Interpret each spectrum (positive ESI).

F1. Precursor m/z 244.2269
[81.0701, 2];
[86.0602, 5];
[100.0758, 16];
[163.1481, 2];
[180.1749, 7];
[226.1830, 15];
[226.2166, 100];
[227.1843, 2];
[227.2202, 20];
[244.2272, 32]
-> Likely formula C14H29NO2 ([M+H]+, ion C14H30NO2+). (p = 0.85). Observed at 449 s.
Peak formulas, by exact mass: 86.0602 C4H8NO+; 100.0758 C5H10NO+; 180.1749 C12H22N+ (C2H8O2 lost); 226.2166 C14H28NO+ (H2O lost); 244.2272 C14H30NO2+ precursor

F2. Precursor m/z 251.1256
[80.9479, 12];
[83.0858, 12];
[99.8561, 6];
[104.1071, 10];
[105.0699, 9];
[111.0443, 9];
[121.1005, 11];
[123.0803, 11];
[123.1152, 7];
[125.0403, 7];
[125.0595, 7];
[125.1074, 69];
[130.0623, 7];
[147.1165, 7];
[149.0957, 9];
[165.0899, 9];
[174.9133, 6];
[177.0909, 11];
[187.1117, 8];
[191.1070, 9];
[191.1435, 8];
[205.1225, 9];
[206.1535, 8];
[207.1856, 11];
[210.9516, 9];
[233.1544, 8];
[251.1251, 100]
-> Tentative composition C12H20NaO4+. This scan alone may not settle the call. Observed at 451 s.

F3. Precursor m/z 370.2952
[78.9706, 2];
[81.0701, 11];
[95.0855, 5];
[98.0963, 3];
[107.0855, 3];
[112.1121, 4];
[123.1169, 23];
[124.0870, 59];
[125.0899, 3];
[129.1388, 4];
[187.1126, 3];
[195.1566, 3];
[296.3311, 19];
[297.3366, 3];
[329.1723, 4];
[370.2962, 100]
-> Small ions: 129.1388 C7H17N2+, 123.1169 C9H15+, 112.1121 C7H14N+, 95.0855 C7H11+, 81.0701 C6H9+. Observed at 456 s.

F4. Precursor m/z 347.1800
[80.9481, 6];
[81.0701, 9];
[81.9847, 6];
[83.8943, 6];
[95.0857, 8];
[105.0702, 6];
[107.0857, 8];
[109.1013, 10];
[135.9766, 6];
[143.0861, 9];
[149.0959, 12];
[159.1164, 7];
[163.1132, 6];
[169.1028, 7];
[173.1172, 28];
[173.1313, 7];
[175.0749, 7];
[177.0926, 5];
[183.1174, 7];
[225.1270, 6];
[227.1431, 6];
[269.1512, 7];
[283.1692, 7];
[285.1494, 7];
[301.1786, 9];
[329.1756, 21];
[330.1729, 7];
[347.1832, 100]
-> Small ions: 159.1164 C12H15+, 143.0861 C11H11+, 109.1013 C8H13+, 107.0857 C8H11+, 105.0702 C8H9+, 95.0857 C7H11+, 81.0701 C6H9+. Observed at 453 s.

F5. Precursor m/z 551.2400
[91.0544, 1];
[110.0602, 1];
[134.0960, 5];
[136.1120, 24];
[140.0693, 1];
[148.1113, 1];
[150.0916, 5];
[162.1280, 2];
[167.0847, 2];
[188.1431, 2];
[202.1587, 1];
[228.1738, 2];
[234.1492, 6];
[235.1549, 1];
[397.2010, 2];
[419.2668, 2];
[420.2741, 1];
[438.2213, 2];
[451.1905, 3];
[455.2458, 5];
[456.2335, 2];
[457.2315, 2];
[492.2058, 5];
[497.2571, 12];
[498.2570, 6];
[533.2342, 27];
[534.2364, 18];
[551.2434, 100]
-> Small ions: 162.1280 C11H16N+, 150.0916 C9H12NO+, 148.1113 C10H14N+, 136.1120 C9H14N+, 134.0960 C9H12N+, 91.0544 C7H7+. Observed at 452 s.

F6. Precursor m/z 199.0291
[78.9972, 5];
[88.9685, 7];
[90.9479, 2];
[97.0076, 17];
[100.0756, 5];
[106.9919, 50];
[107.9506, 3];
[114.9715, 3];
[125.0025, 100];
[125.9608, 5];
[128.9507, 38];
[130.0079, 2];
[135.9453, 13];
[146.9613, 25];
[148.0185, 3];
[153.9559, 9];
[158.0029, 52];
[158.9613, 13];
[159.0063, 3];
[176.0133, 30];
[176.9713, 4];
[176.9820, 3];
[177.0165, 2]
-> Likely inorganic or metal-containing ion. This scan alone may not settle the call. (p = 0.78). Observed at 452 s.

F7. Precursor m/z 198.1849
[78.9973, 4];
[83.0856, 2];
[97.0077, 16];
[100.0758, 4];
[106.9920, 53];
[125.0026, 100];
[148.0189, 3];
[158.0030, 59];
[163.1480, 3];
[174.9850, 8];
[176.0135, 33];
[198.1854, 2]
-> Composition C12H24NO+; not identified further. This scan alone may not settle the call. Some main peaks are unassigned, so the spectrum may be mixed. Observed at 446 s.

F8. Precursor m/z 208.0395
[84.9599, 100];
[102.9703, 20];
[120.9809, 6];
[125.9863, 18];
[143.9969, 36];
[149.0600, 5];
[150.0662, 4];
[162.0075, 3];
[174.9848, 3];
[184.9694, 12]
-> Probably not a sample metabolite as such: calcium adduct ion, CaC7H10N3O2+. (p = 0.80). Observed at 434 s.

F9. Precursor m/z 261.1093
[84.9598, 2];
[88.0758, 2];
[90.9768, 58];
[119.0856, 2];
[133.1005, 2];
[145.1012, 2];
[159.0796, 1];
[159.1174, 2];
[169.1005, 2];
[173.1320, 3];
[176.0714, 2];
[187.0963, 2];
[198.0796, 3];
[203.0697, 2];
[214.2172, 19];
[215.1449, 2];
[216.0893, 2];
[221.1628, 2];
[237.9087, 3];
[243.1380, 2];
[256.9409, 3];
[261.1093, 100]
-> Composition C13H18NaO4+; not identified further. Another ion of the same compound would help confirm this. Observed at 444 s.

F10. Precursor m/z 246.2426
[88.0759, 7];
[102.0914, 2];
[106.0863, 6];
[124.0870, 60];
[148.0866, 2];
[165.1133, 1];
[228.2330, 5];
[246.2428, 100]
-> Composition C14H32NO2+; not identified further. Observed at 437 s.

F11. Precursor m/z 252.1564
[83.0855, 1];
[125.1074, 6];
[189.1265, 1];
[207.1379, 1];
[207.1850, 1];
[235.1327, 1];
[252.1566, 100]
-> Composition C12H23NNaO3+; not identified further. Another ion of the same compound would help confirm this. Observed at 449 s.

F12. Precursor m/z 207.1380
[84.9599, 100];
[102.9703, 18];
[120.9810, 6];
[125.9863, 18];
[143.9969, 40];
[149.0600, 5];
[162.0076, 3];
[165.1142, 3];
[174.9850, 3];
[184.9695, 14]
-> Composition C13H19O2+; not identified further. This scan alone may not settle the call. Some main peaks are unassigned, so the spectrum may be mixed. Observed at 435 s.

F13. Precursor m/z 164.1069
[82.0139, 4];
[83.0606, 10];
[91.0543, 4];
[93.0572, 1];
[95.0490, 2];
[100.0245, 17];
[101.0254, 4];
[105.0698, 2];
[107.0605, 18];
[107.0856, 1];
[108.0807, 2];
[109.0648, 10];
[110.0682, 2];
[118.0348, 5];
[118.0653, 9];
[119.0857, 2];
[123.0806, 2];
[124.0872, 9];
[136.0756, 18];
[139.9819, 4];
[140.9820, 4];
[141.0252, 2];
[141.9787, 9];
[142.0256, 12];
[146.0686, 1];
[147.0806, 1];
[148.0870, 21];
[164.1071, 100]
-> Likely formula C10H13NO ([M+H]+, ion C10H14NO+). Observed at 438 s.

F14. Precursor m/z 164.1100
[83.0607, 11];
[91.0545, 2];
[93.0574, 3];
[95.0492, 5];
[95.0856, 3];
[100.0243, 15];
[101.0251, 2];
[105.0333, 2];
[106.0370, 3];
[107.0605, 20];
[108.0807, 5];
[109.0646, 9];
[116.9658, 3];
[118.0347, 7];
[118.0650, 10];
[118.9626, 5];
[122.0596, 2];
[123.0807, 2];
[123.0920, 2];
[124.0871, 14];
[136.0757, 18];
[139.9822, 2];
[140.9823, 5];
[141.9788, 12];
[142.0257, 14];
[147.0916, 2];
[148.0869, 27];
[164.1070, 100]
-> Not annotated. Observed at 444 s.

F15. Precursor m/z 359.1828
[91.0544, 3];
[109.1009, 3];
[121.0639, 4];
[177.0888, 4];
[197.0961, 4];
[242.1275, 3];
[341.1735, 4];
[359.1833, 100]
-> Tentative composition C21H27O5+. This scan alone may not settle the call. (p = 0.83). Observed at 450 s.
Peak formulas, by exact mass: 91.0544 C7H7+; 109.1009 C8H13+; 121.0639 C8H9O+; 197.0961 C14H13O+; 341.1735 C21H25O4+ (H2O lost); 359.1833 C21H27O5+ precursor

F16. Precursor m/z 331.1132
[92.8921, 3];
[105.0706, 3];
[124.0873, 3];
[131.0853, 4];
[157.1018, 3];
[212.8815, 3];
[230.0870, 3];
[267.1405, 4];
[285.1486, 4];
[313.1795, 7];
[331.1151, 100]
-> Tentative composition C16H20NaO6+. Another ion of the same compound would help confirm this. Observed at 444 s.

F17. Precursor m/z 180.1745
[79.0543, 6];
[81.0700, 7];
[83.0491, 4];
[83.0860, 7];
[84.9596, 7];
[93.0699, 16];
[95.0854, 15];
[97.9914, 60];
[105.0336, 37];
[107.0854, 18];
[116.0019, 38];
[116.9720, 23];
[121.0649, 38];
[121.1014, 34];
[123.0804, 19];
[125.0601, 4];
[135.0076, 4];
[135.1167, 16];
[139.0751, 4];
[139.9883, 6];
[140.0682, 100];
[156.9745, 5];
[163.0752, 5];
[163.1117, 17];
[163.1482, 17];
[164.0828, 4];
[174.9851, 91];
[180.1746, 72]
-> Composition C12H22N+; not identified further. Possibly formed in the source. Some main peaks are unassigned, so the spectrum may be mixed. Observed at 446 s.

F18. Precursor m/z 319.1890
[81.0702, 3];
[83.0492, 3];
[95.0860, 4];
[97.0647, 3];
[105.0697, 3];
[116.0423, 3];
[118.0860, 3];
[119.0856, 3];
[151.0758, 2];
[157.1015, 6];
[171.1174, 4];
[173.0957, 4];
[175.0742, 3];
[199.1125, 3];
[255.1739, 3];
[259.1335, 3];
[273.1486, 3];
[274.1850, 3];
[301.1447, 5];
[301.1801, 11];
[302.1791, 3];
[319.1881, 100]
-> Losses from the precursor: H2O to 301.1801, C2H6O to 273.1486, CH2O2 + H2O to 255.1739. Small ions: 171.1174 C13H15+, 157.1015 C12H13+, 119.0856 C9H11+, 118.0860 C5H12NO2+, 105.0697 C8H9+, 95.0860 C7H11+, 81.0702 C6H9+. Observed at 434 s.

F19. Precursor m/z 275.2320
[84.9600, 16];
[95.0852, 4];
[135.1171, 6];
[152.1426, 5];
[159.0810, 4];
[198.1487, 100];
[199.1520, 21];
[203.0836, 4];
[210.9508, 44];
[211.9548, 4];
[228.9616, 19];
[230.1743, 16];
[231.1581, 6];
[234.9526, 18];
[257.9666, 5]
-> Losses from the precursor: C2H7N to 230.1743. Observed at 449 s.

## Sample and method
Source given for the study: environmental samples
MS platform: Q Exactive
Preparation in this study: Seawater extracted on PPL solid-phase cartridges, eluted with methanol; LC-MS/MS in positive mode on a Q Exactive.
This injection: extract: PPL solid-phase extraction; material: seawater dissolved organic matter; method: positive mode
Title: Marine DOM Hawaii K-Bay Survey
Keywords: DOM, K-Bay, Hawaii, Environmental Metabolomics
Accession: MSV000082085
